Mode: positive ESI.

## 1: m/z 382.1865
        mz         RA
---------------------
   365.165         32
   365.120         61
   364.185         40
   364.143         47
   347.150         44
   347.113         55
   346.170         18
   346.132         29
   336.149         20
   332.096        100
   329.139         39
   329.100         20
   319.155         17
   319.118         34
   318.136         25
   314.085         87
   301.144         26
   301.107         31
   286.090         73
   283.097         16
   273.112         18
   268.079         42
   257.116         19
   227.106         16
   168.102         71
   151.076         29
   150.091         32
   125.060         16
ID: Neutral losses: H2O + NH3 to 347.150. Small ions: 168.102 C9H14NO2+, 151.076 C9H11O2+, 150.091 C9H12NO+, 125.060 C7H9O2+. No confident formula. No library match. RT 241 s.

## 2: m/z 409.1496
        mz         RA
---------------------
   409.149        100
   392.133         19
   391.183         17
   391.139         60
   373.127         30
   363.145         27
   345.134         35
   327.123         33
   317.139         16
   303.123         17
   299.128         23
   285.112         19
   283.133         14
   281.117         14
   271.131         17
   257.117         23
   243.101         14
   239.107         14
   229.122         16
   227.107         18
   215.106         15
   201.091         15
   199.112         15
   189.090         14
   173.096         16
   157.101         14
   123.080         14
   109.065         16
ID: Likely Eurycomanone, C=C1C(O)C2(O)OCC34C(CC5C(C)=CC(=O)C(O)C5(C)C23)OC(=O)C(O)C14O or a close isomer (C20H24O9, [M+H]+). Confidence 0.80. RT 243 s.
Ranked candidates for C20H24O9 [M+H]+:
  Eurycomanone, C=C1C(O)C2(O)OCC34C(CC5C(C)=CC(=O)C(O)C5(C)C23)OC(=O)C(O)C14O 0.44
  CC1=CC(=O)C(O)C2(C)C1CC1OC(=O)C(O)C3(O)C(C)C4(O)C(=O)OCC13C42 0.18
  CC1C(=O)OC2C(O)C34C5CC(C(C)(C)C)C36CC(=O)OC6OC4(C(=O)O5)C12O 0.10
  something else 0.28
Peak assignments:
  409.149: C20H25O9+ precursor
  391.139: C20H23O8+ (loss of H2O)
  373.127: C20H21O7+ (loss of 2 H2O)
  363.145: C19H23O7+ (loss of CH2O2)
  327.123: C19H19O5+ (loss of CH6O4)
  317.139: C18H21O5+ (loss of C2H4O4)
  303.123: C17H19O5+
  299.128: C18H19O4+
  285.112: C17H17O4+
  283.133: C18H19O3+
  281.117: C18H17O3+
  257.117: C16H17O3+
  243.101: C15H15O3+
  239.107: C16H15O2+
  229.122: C15H17O2+
  227.107: C15H15O2+
  215.106: C14H15O2+
  201.091: C13H13O2+
  199.112: C14H15O+
  189.090: C12H13O2+
  173.096: C12H13O+
  157.101: C12H13+
  109.065: C7H9O+

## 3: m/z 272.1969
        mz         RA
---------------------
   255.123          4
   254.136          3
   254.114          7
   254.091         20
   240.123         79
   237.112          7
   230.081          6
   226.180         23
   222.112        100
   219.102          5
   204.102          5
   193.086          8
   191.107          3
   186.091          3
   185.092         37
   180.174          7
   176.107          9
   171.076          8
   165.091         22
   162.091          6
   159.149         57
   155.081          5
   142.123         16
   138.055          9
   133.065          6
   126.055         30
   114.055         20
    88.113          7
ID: Tentative composition C13H26N3O3+. This scan alone may not settle the call. RT 252 s.

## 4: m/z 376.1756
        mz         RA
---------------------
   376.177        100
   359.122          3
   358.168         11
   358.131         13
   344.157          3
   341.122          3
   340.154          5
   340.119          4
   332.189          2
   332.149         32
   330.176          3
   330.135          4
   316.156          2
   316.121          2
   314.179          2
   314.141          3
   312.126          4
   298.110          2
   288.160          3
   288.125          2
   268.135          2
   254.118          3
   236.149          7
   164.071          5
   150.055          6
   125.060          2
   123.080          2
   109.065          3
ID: Tentative composition C20H26NO6+. Confidence 0.65. RT 238 s.
Peak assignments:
  376.177: C20H26NO6+ precursor
  340.154: C20H22NO4+ (loss of 2 H2O)
  332.149: C18H22NO5+ (loss of C2H4O)
  288.160: C17H22NO3+ (loss of C3H4O3)
  254.118: C16H16NO2+
  164.071: C9H10NO2+
  150.055: C8H8NO2+
  125.060: C7H9O2+
  109.065: C7H9O+

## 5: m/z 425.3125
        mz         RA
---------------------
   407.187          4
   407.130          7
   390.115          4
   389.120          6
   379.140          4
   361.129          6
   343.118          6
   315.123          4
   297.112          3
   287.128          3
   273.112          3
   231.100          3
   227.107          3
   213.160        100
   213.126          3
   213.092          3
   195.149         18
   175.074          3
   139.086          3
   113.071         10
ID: Tentative composition C22H41N4O4+. Confidence 0.82. RT 234 s.
Peak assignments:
  213.160: C11H21N2O2+
  195.149: C11H19N2O+
  113.071: C5H9N2O+

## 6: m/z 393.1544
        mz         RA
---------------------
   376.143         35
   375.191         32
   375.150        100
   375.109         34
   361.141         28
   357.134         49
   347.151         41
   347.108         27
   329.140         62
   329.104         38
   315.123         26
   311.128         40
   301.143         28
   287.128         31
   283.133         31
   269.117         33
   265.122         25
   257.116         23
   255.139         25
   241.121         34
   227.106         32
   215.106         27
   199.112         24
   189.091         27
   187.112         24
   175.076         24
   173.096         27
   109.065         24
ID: Neutral losses: 2 H2O to 357.134. Small ions: 109.065 C7H9O+. No confident formula. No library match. RT 247 s.

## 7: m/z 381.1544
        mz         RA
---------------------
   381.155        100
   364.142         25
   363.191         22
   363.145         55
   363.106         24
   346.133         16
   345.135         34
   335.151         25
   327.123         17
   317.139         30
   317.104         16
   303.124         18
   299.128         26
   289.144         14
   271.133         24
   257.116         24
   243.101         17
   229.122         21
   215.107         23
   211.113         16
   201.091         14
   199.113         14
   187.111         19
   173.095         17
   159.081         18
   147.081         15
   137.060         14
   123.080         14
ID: C19H25O8+; most likely C19H24O8 as [M+H]+. No structure assigned. Confidence 0.91. RT 251 s.
Peak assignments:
  381.155: C19H25O8+ precursor
  327.123: C19H19O5+ (loss of 3 H2O)
  303.124: C17H19O5+ (loss of C2H6O3)
  299.128: C18H19O4+ (loss of CH6O4)
  289.144: C17H21O4+ (loss of C2H4O4)
  271.133: C17H19O3+
  257.116: C16H17O3+
  243.101: C15H15O3+
  229.122: C15H17O2+
  215.107: C14H15O2+
  201.091: C13H13O2+
  187.111: C13H15O+
  173.095: C12H13O+
  159.081: C11H11O+
  147.081: C10H11O+
  137.060: C8H9O2+

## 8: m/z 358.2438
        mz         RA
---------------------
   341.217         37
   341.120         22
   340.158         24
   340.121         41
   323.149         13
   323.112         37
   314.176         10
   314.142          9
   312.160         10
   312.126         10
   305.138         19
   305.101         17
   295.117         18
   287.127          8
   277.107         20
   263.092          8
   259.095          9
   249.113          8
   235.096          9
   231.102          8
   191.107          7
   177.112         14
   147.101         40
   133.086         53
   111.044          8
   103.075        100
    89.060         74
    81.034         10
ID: Tentatively COCCOCCOCCOCCOCCOCCOCCO or a related isomer (C15H32O8, [M+NH4]+). Confidence 0.51. RT 241 s.
Ranked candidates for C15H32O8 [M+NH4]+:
  COCCOCCOCCOCCOCCOCCOCCO 0.40
  something else 0.60
Peak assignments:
  341.217: C15H33O8+ (loss of NH3)
  191.107: C12H15O2+
  177.112: C8H17O4+
  147.101: C7H15O3+
  111.044: C6H7O2+
  103.075: C5H11O2+
  89.060: C4H9O2+
  81.034: C5H5O+

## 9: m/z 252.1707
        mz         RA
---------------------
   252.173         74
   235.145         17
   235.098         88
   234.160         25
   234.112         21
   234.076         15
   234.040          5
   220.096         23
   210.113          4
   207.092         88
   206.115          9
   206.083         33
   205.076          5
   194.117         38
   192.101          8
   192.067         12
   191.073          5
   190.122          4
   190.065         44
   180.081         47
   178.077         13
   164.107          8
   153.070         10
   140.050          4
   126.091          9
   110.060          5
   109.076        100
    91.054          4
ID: Neutral losses: NH3 to 235.145, H2O to 234.160. Small ions: 164.107 C10H14NO+, 126.091 C7H12NO+, 109.076 C6H9N2+. No confident formula. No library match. RT 242 s.

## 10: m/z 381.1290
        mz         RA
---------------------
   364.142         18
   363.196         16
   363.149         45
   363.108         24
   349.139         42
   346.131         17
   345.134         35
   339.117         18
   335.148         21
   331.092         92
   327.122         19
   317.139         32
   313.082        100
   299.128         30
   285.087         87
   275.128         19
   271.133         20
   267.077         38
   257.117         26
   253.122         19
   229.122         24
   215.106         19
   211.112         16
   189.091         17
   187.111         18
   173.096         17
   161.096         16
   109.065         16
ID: C17H21N2O8+; most likely C17H20N2O8 as [M+H]+. No structure assigned. This scan alone may not settle the call. Confidence 0.82. RT 250 s.
Peak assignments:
  331.092: C16H15N2O6+ (loss of CH6O2)
  313.082: C16H13N2O5+ (loss of CH8O3)
  285.087: C15H13N2O4+ (loss of C2H8O4)
  275.128: C16H19O4+
  267.077: C15H11N2O3+
  257.117: C16H17O3+
  229.122: C15H17O2+
  215.106: C14H15O2+
  211.112: C15H15O+
  189.091: C12H13O2+
  187.111: C13H15O+
  173.096: C12H13O+
  161.096: C11H13O+
  109.065: C7H9O+

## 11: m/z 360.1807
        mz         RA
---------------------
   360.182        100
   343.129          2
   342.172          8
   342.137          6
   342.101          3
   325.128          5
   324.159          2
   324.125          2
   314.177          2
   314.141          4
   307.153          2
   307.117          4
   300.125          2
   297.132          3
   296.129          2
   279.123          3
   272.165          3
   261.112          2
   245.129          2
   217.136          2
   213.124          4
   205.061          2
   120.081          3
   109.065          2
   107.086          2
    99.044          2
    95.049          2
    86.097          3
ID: Composition C20H26NO5+; not identified further. This scan alone may not settle the call. RT 252 s.

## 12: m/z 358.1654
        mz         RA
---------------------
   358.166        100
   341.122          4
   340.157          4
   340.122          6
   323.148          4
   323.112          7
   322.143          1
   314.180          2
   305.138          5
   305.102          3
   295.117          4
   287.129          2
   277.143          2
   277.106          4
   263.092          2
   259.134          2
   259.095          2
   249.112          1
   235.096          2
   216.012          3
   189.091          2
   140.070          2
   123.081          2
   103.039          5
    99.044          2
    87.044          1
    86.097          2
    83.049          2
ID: Reads as metal adduct ion. Confidence 0.54. RT 249 s.

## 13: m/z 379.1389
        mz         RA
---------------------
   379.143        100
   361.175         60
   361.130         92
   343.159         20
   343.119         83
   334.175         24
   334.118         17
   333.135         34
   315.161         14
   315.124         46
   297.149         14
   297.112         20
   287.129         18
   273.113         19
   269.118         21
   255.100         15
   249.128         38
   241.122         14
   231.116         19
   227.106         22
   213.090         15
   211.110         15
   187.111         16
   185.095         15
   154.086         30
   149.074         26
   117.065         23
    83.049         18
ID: Tentative composition C19H23O8+. This ion alone may not settle the call. RT 243 s.

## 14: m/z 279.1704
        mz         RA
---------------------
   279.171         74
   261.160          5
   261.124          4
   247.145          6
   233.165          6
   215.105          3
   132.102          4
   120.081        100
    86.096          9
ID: Tentatively H-Phe-Leu-OH, CC(C)CC(NC(=O)C(N)Cc1ccccc1)C(=O)O or a related isomer (C15H22N2O3, [M+H]+). Confidence 0.52. RT 244 s.
Peak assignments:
  279.171: C15H23N2O3+ precursor
  261.160: C15H21N2O2+ (loss of H2O)
  247.145: C14H19N2O2+ (loss of CH4O)
  233.165: C14H21N2O+ (loss of CH2O2)
  120.081: C8H10N+
  86.096: C5H12N+

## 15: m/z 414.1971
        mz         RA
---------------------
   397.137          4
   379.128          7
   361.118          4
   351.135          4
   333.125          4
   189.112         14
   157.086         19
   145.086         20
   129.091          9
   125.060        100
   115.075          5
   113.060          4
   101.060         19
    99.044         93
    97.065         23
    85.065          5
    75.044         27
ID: C16H32NO11+; most likely C16H28O11 as [M+NH4]+. No structure assigned. Confidence 0.77. RT 251 s.
Peak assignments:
  189.112: C9H17O4+
  157.086: C8H13O3+
  145.086: C7H13O3+
  129.091: C7H13O2+
  125.060: C7H9O2+
  115.075: C6H11O2+
  113.060: C6H9O2+
  101.060: C5H9O2+
  99.044: C5H7O2+
  97.065: C6H9O+
  85.065: C5H9O+
  75.044: C3H7O2+

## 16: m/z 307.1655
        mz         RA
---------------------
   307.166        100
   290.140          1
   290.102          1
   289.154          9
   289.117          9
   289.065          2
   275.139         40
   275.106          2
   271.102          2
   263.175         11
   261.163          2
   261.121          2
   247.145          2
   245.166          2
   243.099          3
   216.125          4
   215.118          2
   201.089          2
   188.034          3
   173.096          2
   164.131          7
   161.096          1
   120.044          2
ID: Tentative composition C16H23N2O4+. Confidence 0.82. RT 241 s.
Peak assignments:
  307.166: C16H23N2O4+ precursor
  289.154: C16H21N2O3+ (loss of H2O)
  275.139: C15H19N2O3+ (loss of CH4O)
  263.175: C15H23N2O2+ (loss of CO2)
  216.125: C13H16N2O+•
  215.118: C13H15N2O+ (loss of C3H8O3)
  173.096: C12H13O+
  164.131: C10H16N2+•
  120.044: C7H6NO+

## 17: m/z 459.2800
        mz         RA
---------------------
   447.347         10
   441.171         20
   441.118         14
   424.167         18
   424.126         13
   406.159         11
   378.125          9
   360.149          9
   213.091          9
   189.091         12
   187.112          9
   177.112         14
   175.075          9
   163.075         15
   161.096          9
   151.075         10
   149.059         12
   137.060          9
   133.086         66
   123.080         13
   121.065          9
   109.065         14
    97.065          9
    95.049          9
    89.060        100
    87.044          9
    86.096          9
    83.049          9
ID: [M+H]+ of C20H42O11, probably decaethylene glycol, OCCOCCOCCOCCOCCOCCOCCOCCOCCOCCO. Confidence 0.79. RT 246 s.
Ranked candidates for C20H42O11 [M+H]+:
  decaethylene glycol, OCCOCCOCCOCCOCCOCCOCCOCCOCCOCCO 0.79
  something else 0.21
Peak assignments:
  213.091: C14H13O2+
  189.091: C12H13O2+
  187.112: C13H15O+
  177.112: C8H17O4+ (*CCOCCOCCOCCO)
  175.075: C11H11O2+
  163.075: C10H11O2+
  161.096: C11H13O+
  151.075: C9H11O2+
  149.059: C9H9O2+
  137.060: C8H9O2+
  121.065: C8H9O+
  109.065: C7H9O+
  97.065: C6H9O+
  95.049: C6H7O+
  89.060: C4H9O2+ (*CCOCCO)
  87.044: C4H7O2+
  83.049: C5H7O+

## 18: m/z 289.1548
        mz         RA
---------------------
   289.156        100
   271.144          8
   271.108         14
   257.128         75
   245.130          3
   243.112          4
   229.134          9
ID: [M+H]+ of C16H20N2O3; best candidate, uncertain: COC(=O)c1ccc(C)cc1C1=NC(C)(C(C)C)C(=O)N1. Confidence 0.60. RT 237 s.
Ranked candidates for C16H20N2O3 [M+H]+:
  COC(=O)c1ccc(C)cc1C1=NC(C)(C(C)C)C(=O)N1 0.60
  Imazamethabenz methyl (meta), COC(=O)c1cc(C)ccc1C1=NC(C)(C(C)C)C(=O)N1 0.16
  Rollipyrrole, C=CC1=C(C)C(=O)NC1(C=C1NC(=O)C(CC)=C1C)OC 0.06
  CCC1=C(C)C(=O)NC1=Cc1[nH]c(C)c(C(=O)OC)c1C 0.04
  something else 0.14
Peak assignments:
  289.156: C16H21N2O3+ precursor
  271.144: C16H19N2O2+ (loss of H2O)
  257.128: C15H17N2O2+ (loss of CH4O)
  243.112: C14H15N2O2+ (loss of C2H6O)
  229.134: C14H17N2O+ (loss of C2H4O2)

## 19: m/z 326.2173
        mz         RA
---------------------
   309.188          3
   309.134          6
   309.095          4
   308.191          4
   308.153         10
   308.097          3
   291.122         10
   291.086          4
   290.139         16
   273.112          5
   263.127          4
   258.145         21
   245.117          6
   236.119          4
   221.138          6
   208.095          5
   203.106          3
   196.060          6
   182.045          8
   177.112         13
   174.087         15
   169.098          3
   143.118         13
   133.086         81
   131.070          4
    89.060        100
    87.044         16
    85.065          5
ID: Small ions: 174.087 C6H12N3O3+, 143.118 C7H15N2O+, 89.060 C4H9O2+, 87.044 C4H7O2+, 85.065 C5H9O+. Often a marker: 89.060 (polyethylene glycol unit); isomers are possible. Tentative formulas, best first: C14H32NO7+ 0.38. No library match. RT 244 s.

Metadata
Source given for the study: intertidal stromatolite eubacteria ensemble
Mass spectrometer: Q Exactive
Run details: method: C18 reverse phase, positive ESI, Q Exactive; site: S5; material: pool water (dissolved organic matter); setting: stromatolite barrage pool
Dataset: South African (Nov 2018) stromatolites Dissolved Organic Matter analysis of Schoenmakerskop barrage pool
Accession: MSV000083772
